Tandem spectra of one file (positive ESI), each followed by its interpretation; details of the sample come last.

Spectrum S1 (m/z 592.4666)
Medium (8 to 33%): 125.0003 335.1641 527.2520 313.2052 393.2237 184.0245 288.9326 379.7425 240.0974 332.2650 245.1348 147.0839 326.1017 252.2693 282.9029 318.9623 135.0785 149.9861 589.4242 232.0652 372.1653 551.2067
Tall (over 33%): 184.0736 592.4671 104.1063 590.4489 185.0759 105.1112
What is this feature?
Ion formula probably C32H67NO6P+. RT 554 s.

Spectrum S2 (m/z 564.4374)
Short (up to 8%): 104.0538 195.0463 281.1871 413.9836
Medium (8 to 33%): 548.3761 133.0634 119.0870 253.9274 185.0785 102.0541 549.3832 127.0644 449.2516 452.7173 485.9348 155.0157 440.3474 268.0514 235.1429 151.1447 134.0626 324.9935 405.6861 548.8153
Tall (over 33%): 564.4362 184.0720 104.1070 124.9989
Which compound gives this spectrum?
A weak lead: LPC O-22:1, C30H62NO6P, [M+H]+. Estimated probability 0.59. RT 489 s.

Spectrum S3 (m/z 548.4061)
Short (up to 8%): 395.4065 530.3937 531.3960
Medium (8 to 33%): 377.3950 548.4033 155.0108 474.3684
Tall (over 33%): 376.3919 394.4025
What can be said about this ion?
Probably LPE O-24:2, C29H58NO6P, as [M+H]+. Estimated probability 0.81. RT 542 s.

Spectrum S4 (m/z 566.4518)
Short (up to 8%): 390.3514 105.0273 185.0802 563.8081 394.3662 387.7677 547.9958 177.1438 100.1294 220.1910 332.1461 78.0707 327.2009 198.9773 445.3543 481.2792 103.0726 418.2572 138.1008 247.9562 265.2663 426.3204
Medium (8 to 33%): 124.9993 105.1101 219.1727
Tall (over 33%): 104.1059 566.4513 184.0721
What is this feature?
Probably PC O-22:0, C30H64NO6P, as [M+H]+. Estimated probability 0.70. RT 536 s.

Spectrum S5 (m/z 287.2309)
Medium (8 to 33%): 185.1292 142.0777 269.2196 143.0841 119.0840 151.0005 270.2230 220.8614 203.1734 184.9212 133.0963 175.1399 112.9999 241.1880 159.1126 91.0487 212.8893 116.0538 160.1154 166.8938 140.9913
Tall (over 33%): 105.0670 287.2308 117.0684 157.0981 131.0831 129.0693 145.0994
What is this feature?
Losses from the precursor: H2O to 269.2196, C2H6O to 241.1880. Small ions: 133.0963 C5H13N2O2+. RT 513 s.

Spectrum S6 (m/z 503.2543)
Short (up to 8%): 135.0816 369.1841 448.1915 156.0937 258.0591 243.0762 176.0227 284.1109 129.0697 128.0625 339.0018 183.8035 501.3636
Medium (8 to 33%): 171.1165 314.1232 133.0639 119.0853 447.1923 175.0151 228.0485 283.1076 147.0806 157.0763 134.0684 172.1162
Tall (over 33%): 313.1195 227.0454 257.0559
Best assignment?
Losses from the precursor: C4H8 to 447.1923. Ion formula probably C28H40O6P+. Estimated probability 0.52. RT 520 s.

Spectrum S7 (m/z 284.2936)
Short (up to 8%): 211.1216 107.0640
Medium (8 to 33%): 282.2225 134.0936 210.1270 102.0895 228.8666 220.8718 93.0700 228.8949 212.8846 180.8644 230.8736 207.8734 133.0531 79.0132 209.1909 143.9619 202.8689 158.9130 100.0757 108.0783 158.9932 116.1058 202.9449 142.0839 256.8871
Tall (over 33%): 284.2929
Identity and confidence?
Ion formula probably C18H38NO+. Much of the strong signal is not assigned to this ion. RT 550 s.

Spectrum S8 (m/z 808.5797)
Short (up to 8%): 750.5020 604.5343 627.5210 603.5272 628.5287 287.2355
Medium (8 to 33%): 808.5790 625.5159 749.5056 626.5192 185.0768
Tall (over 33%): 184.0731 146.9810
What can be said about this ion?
Losses from the precursor: C3H9N to 749.5056. Probably PC 38:5, C46H82NO8P, as [M+H]+. This scan alone may not settle the call. Estimated probability 0.85. RT 563 s.

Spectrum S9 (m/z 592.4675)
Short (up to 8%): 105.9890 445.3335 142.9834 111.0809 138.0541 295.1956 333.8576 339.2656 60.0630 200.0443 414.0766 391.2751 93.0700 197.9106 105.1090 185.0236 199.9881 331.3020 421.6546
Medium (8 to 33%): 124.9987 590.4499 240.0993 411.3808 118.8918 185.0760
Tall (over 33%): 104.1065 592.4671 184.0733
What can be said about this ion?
A weak lead: LPC O-24:1, C32H66NO6P, [M+H]+. Estimated probability 0.76. RT 549 s.

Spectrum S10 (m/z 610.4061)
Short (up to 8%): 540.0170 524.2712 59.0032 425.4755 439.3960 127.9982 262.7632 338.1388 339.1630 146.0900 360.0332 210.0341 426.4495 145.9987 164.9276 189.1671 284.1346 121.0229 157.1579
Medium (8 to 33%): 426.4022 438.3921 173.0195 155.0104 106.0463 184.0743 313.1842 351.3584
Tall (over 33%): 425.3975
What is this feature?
Probably LPS 24:0, C30H60NO9P, as [M+H]+. Estimated probability 0.81. RT 573 s.

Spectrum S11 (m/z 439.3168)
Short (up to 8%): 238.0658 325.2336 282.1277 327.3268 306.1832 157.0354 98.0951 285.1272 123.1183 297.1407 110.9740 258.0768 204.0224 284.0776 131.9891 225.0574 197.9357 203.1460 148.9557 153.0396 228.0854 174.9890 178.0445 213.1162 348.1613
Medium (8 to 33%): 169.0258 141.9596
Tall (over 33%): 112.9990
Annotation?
Ion formula probably C22H48O6P+. Class: Glycerophospholipids. Estimated probability 0.90. RT 498 s.
Structure candidates for C22H47O6P [M+H]+, most likely first: mLPA(O-18:0), CCCCCCCCCCCCCCCCCCOCC(O)COP(=O)(O)OC 39%; CCCCCCCCCCCCCCCCOCC(COCC)OP(=O)(O)OC 12%; other 49%

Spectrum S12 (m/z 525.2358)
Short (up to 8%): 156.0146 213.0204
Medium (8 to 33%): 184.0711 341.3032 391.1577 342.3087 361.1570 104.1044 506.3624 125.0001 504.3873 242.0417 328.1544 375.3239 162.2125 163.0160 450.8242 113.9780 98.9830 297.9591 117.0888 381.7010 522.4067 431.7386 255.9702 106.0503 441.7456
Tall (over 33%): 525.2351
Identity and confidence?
Small ions: 106.0503 C3H8NO3+. RT 522 s.

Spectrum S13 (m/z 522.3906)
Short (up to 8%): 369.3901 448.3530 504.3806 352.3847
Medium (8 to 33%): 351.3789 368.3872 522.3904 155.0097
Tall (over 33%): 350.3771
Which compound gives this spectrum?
A weak lead: LPE O-22:1, C27H56NO6P, [M+H]+. Estimated probability 0.87. RT 533 s.

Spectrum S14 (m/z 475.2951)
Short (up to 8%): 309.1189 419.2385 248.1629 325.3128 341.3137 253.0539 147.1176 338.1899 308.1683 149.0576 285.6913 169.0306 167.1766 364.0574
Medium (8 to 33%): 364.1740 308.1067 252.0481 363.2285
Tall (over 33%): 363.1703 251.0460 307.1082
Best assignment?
Tentatively bis(2,4-ditert-butylphenyl) hydrogen phosphate, CC(C)(C)c1ccc(OP(=O)(O)Oc2ccc(C(C)(C)C)cc2C(C)(C)C)c(C(C)(C)C)c1 (C28H43O4P, [M+H]+). Class: Organic phosphoric acids and derivatives. This scan alone may not settle the call. Estimated probability 0.53. RT 500 s.
Structure candidates for C28H43O4P [M+H]+, most likely first: bis(2,4-ditert-butylphenyl) hydrogen phosphate, CC(C)(C)c1ccc(OP(=O)(O)Oc2ccc(C(C)(C)C)cc2C(C)(C)C)c(C(C)(C)C)c1 53%; other 47%

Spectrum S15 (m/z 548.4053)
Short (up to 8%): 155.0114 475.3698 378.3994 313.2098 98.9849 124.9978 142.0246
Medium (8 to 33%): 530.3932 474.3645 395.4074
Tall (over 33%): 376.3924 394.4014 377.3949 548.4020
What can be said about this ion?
Losses from the precursor: H2O to 530.3932. Probably LPE O-24:2, C29H58NO6P, as [M+H]+. Estimated probability 0.79. RT 540 s.

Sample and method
Source: Homo sapiens
MS platform: maXis
Study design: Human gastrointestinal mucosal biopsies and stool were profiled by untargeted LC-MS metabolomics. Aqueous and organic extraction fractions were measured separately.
Method: organic extract, maXis
Material: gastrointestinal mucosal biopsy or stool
Data set: Human dataset
Accession: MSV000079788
